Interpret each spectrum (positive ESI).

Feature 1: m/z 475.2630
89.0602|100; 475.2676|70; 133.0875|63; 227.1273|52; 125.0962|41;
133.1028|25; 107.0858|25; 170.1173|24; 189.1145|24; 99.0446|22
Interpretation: Small ions: 107.0858 C8H11+, 99.0446 C5H7O2+, 89.0602 C4H9O2+. Often a marker: 89.0602 (polyethylene glycol unit); isomers are possible. No formula scored well. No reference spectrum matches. RT 3.9 min.

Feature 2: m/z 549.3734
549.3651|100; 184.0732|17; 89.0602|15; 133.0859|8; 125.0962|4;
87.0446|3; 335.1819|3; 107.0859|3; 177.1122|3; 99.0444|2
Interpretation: Small ions: 107.0859 C8H11+, 89.0602 C4H9O2+, 87.0446 C4H7O2+. Often a marker: 89.0602 (polyethylene glycol unit); isomers are possible. No formula scored well. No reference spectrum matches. RT 3.9 min.

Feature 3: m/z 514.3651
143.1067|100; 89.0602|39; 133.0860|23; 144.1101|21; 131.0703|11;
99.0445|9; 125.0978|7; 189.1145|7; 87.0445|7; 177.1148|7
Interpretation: Small ions: 99.0445 C5H7O2+, 89.0602 C4H9O2+, 87.0445 C4H7O2+. Often a marker: 89.0602 (polyethylene glycol unit); isomers are possible. No formula scored well. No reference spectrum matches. RT 3.9 min.

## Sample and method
Species: Homo sapiens
Mass spectrometer: Q Exactive
Preparation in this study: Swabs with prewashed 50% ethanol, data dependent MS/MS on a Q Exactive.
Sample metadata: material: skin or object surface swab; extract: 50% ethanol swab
Study: MS Group 4 Person 4.1 through 4.4
Repository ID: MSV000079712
